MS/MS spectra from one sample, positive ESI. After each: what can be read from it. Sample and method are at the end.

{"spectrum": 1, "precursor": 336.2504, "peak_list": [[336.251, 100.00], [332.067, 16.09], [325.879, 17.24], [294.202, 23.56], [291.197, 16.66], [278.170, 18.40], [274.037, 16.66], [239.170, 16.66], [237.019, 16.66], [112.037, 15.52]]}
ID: Ion formula probably C18H35NNaO3+. Another ion of the same compound would help confirm this. It comes off at 7.0 min.

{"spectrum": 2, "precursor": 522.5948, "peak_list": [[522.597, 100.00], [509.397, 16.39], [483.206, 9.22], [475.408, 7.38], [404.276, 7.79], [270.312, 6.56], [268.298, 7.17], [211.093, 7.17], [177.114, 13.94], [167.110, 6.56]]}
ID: Ion formula probably C36H76N+. A better scan would help confirm this. It comes off at 7.0 min.

{"spectrum": 3, "precursor": 570.4567, "peak_list": [[570.459, 100.00, "precursor"], [554.440, 11.78], [553.434, 41.11, "C29H61O9+ (loss of NH3)"], [372.235, 9.38], [325.207, 9.38], [321.087, 8.41], [315.296, 10.10], [221.139, 15.38, "C10H21O5+"], [177.112, 12.74, "C8H17O4+"], [133.088, 18.99]]}
ID: Composition C29H64NO9+; not identified further. A better scan would help confirm this. Confidence 0.95. It comes off at 7.0 min.

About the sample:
Organism or sample type: Homo sapiens
MS platform: maXis
Preparation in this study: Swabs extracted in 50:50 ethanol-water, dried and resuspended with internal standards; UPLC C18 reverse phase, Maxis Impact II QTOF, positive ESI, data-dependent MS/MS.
Material: skin swab, armpit
Clinical group: healthy
Time: Week 9
Method: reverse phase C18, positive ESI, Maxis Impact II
Study: Lululemon clothes study
MassIVE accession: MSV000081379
